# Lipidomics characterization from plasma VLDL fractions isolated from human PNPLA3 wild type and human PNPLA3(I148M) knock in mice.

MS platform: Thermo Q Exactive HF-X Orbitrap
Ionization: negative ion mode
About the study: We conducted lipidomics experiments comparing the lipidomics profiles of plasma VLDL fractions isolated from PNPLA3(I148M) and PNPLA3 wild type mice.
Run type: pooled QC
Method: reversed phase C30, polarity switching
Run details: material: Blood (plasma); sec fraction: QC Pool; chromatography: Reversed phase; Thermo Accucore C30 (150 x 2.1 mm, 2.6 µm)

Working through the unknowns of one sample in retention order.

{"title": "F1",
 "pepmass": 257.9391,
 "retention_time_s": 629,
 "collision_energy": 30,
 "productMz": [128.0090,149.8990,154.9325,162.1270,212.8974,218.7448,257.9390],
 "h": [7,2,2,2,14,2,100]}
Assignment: Reads as inorganic or metal-containing ion.

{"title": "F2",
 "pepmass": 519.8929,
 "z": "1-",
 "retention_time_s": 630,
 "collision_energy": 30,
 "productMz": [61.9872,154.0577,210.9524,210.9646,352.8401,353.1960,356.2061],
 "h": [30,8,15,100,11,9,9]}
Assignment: Reads as inorganic or metal-containing ion.

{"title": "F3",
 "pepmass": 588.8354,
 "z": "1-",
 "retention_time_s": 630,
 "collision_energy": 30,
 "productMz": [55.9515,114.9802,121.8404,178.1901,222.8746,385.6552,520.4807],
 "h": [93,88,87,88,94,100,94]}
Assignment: Reads as inorganic or metal-containing ion.
